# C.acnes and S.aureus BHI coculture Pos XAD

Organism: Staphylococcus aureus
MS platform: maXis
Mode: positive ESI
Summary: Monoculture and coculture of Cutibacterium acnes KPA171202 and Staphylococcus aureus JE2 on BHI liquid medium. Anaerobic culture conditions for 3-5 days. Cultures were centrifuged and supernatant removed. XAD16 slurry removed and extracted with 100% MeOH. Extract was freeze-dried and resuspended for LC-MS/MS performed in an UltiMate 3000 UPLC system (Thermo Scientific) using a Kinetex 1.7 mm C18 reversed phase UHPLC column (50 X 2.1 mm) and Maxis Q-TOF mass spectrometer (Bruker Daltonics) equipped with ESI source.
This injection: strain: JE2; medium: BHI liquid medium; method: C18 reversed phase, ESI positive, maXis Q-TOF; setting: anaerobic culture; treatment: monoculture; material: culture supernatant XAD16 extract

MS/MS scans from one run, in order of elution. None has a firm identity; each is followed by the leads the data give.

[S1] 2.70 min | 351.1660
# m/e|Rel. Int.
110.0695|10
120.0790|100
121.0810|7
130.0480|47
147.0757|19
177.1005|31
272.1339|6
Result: Composition C16H23N4O5+; not identified further.

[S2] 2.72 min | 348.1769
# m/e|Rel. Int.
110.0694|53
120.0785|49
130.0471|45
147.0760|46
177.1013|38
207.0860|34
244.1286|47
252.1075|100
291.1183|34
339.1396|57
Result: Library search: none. Formula: undetermined.

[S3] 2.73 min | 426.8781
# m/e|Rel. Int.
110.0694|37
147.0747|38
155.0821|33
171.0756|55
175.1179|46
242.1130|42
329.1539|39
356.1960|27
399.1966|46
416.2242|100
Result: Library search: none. Formula: undetermined. Fragments with one fitting formula: 171.0756 C7H11N2O3+.

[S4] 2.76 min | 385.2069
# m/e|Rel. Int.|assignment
110.0702|17|C5H8N3+
127.0848|16|
143.0805|31|C6H11N2O2+
155.0804|26|C7H11N2O2+
171.0756|24|C7H11N2O3+
211.1530|18|
215.1384|100|C10H19N2O3+
216.1395|9|
231.1235|9|
272.1582|19|C12H22N3O4+
Result: Tentative composition C17H29N4O6+. (p = 0.56)

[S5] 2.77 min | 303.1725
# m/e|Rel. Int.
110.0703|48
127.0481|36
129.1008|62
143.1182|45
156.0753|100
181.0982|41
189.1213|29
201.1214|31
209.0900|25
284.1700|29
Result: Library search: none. Formula: undetermined. Fragments with one fitting formula: 143.1182 C7H15N2O+.

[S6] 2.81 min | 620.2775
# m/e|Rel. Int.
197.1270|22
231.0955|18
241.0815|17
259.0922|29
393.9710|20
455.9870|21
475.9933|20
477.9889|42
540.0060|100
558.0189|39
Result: C25H42N5O13+; most likely C25H41N5O13 as [M+H]+. No structure assigned. Much of the strong signal is not assigned to this ion.

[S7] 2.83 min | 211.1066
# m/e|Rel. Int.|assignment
98.0589|35|C5H8NO+
99.0634|4|
110.0712|6|
114.0537|52|C5H8NO2+ loss of C5H7NO
125.0691|11|
138.1266|11|
154.0729|12|C7H10N2O2+•
183.1460|7|
195.0782|5|
211.1076|100|precursor
Result: C10H15N2O3+; most likely C10H14N2O3 as [M+H]+. No structure assigned. This scan alone may not settle the call. (p = 0.78)

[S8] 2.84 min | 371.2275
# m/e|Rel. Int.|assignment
110.0692|11|
127.0848|13|
129.0641|24|
129.1022|27|C6H13N2O+
130.0852|30|C6H12NO2+
147.1114|36|C6H15N2O2+
171.0774|10|
197.1268|100|C10H17N2O2+
203.1003|18|
371.2272|37|precursor
Result: C17H31N4O5+; most likely C17H30N4O5 as [M+H]+. No structure assigned. (p = 0.83).
Chance of each structure for C17H30N4O5 [M+H]+: Pyroglutamylisoleucyllysine, CCC(C)C(NC(=O)C1CCC(=O)N1)C(=O)NC(CCCCN)C(=O)O (12%); PyroGlu-Leu-Lys, CC(C)CC(NC(=O)C1CCC(=O)N1)C(=O)NC(CCCCN)C(=O)O (11%); other (77%)

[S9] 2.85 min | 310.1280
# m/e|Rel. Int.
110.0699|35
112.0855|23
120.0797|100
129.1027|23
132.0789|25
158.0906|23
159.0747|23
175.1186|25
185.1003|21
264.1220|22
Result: Tentative composition C15H20NO6+. This scan alone may not settle the call.

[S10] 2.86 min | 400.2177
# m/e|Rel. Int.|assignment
127.0846|54|
129.1011|39|C6H13N2O+
143.0794|12|
155.0803|58|C7H11N2O2+
157.0944|19|
169.1331|12|C9H17N2O+
187.1059|100|
227.1006|13|
244.1277|44|C10H18N3O4+
382.2068|11|C17H28N5O5+ loss of H2O
Result: C17H30N5O6+; most likely C17H29N5O6 as [M+H]+. No structure assigned. Class: Polypeptides. (p = 0.89)

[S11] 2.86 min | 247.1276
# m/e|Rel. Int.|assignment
110.0696|5|
120.0783|6|
125.0691|16|
153.1027|5|C8H13N2O+ loss of C2H6O4
181.0957|100|C9H13N2O2+ loss of CH6O3
182.0983|21|
Result: Tentatively aspartylleucine, CC(C)CC(NC(=O)C(N)CC(=O)O)C(=O)O or a related isomer (C10H18N2O5, [M+H]+). Class: Carboxylic acids and derivatives. (p = 0.53)

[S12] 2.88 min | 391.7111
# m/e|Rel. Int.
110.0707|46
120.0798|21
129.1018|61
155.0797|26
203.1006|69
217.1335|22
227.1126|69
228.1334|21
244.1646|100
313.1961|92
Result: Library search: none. Formula: undetermined. Fragments with one fitting formula: 120.0798 C8H10N+. Possible markers: 120.0798 (phenylalanine immonium).

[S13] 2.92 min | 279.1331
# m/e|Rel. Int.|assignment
110.0705|6|
116.0687|21|
119.0478|15|C8H7O+
120.0805|18|C8H10N+
132.0641|6|C5H10NO3+
136.0743|100|C8H10NO+
137.0778|9|
167.0804|6|C8H11N2O2+
213.0866|14|C9H13N2O4+ loss of C5H6
214.0917|6|
Result: Tentatively tyrosyl-proline, NC(Cc1ccc(O)cc1)C(=O)N1CCCC1C(=O)O or a related isomer (C14H18N2O4, [M+H]+). Class: Carboxylic acids and derivatives. (p = 0.52).
Chance of each structure for C14H18N2O4 [M+H]+: tyrosyl-proline, NC(Cc1ccc(O)cc1)C(=O)N1CCCC1C(=O)O (52%); other (48%)

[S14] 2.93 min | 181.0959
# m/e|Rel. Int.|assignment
110.0700|5|
113.9639|3|
125.0697|51|C6H9N2O+ loss of C3H4O
126.0722|7|
130.0647|7|
131.0721|4|
135.0926|6|
153.0995|5|
179.0762|3|
181.0959|100|precursor
Result: Tentative composition C9H13N2O2+. (p = 0.58)

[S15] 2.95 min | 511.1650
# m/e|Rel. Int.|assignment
127.0842|9|C4H12N2NaO+
155.0803|8|C7H11N2O2+
203.0777|24|
267.0762|100|
268.0777|12|
269.0744|4|
Result: Tentative composition C20H32N4NaO6S2+. Class: Carboxylic acids and derivatives. (p = 0.88)

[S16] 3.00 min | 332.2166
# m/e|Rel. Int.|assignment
110.0666|12|
120.0629|12|
120.0785|14|
140.0788|8|
157.0580|10|
185.1642|100|C10H21N2O+
186.1674|14|
201.1205|25|
213.1524|11|
219.1342|20|C9H19N2O4+
Result: Tentative composition C15H30N3O5+. (p = 0.60)

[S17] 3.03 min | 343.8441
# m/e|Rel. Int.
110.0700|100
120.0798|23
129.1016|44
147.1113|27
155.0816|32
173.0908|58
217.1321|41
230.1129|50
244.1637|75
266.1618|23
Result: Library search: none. Formula: undetermined. Fragments with one fitting formula: 120.0798 C8H10N+. Possible markers: 120.0798 (phenylalanine immonium).

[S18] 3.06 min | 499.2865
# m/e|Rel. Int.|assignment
127.0863|32|C6H11N2O+
147.0760|31|C5H11N2O3+
155.0816|36|C7H11N2O2+
171.1480|19|C9H19N2O+
227.1049|12|C15H15O2+
244.1281|100|C10H18N3O4+
245.1310|10|
284.1220|9|
301.1502|72|C12H21N4O5+
400.2188|9|C17H30N5O6+ loss of C5H9NO
Result: C22H39N6O7+; most likely C22H38N6O7 as [M+H]+. No structure assigned. Class: Polypeptides. (p = 0.85).
Chance of each structure for C22H38N6O7 [M+H]+: CC(C)C(N)C(=O)NC(C(=O)NCC(=O)N1CCCC1C(=O)NC(CCC(N)=O)C(=O)O)C(C)C (in silico) (17%); other (83%)

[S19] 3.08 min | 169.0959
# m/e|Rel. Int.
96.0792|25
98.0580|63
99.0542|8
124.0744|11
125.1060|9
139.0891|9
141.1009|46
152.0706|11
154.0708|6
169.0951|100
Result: Composition C8H13N2O2+; not identified further. This scan alone may not settle the call.

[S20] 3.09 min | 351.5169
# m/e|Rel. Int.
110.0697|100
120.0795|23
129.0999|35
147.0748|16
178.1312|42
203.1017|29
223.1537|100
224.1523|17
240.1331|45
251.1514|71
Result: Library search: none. Formula: undetermined. Fragments with one fitting formula: 120.0795 C8H10N+. Possible markers: 120.0795 (phenylalanine immonium).

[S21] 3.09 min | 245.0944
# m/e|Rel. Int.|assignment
125.0688|20|
153.1032|5|
181.0961|100|C9H13N2O2+ loss of CH4OS
182.0985|10|
Result: C10H17N2O3S+; most likely C10H16N2O3S as [M+H]+. No structure assigned. This scan alone may not settle the call. (p = 0.72).
Chance of each structure for C10H16N2O3S [M+H]+: Cyclo(L-Pro-OMet), C[S+]([O-])CCC1NC(=O)C2CCCN2C1=O (14%); other (86%)

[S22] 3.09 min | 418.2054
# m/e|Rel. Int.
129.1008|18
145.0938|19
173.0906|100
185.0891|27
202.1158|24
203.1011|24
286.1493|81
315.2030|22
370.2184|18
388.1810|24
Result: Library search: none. Formula: undetermined.

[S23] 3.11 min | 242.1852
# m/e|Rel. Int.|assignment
110.0701|23|C5H8N3+
112.0737|20|
113.1046|29|
125.0696|21|C6H9N2O+
141.1008|84|C7H13N2O+
152.1403|20|
181.0970|88|
197.1631|51|C11H21N2O+ loss of CH3NO
225.1584|100|C12H21N2O2+ loss of NH3
226.1607|16|
Result: C12H24N3O2+; most likely C12H23N3O2 as [M+H]+. No structure assigned. (p = 0.82).
Chance of each structure for C12H23N3O2 [M+H]+: 3-(4-aminobutyl)-6-(2-methylpropyl)piperazine-2,5-dione, CC(C)CC1NC(=O)C(CCCCN)NC1=O (25%); 3-(4-aminobutyl)-6-[(2S)-butan-2-yl]piperazine-2,5-dione, CCC(C)C1NC(=O)C(CCCCN)NC1=O (in silico) (6%); other (69%)

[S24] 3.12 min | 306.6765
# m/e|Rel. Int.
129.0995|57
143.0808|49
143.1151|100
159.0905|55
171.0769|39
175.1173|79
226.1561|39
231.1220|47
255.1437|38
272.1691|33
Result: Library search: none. Formula: undetermined.

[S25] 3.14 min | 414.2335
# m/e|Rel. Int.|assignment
127.0833|18|
130.0496|20|C5H8NO3+
147.0741|56|
155.0800|100|
209.0918|10|C10H13N2O3+
244.1307|15|
260.1591|19|C11H22N3O4+
268.1630|20|C13H22N3O3+
286.1516|27|
414.2347|12|precursor
Result: Tentatively CC(C)CC(NC(=O)CNC(=O)C1CCCN1)C(=O)NC(CCC(N)=O)C(=O)O or a related isomer (C18H31N5O6, [M+H]+). Class: Polypeptides. (p = 0.51).
Chance of each structure for C18H31N5O6 [M+H]+: CC(C)CC(NC(=O)CNC(=O)C1CCCN1)C(=O)NC(CCC(N)=O)C(=O)O (19%); CCC(C)C(NC(=O)CNC(=O)C1CCCN1)C(=O)NC(CCC(N)=O)C(=O)O (in silico) (5%); other (76%)

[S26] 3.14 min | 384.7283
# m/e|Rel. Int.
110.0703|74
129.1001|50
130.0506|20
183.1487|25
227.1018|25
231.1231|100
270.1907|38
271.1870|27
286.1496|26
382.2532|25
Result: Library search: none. Formula: undetermined. Fragments with one fitting formula: 110.0703 C5H8N3+. Possible markers: 110.0703 (histidine immonium).

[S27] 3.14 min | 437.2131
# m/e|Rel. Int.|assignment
110.0693|47|
155.0805|12|C7H11N2O2+
156.0754|100|C6H10N3O2+
171.0732|9|
187.1057|11|
197.1013|9|C7H17O6+
203.0999|9|
244.1329|10|C15H18NO2+
391.2033|10|
437.2139|39|precursor
Result: Tentative composition C19H29N6O6+. This scan alone may not settle the call. (p = 0.79)

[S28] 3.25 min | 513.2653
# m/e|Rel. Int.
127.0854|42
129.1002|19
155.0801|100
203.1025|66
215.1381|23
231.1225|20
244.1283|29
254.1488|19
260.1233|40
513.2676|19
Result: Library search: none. Formula: undetermined.

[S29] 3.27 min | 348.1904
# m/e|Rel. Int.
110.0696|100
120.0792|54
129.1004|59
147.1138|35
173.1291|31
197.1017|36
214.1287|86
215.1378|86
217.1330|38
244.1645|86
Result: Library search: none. Formula: undetermined.

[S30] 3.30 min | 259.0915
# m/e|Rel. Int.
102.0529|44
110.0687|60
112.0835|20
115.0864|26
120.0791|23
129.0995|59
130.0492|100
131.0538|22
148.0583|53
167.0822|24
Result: Tentative composition C10H15N2O6+. This scan alone may not settle the call.
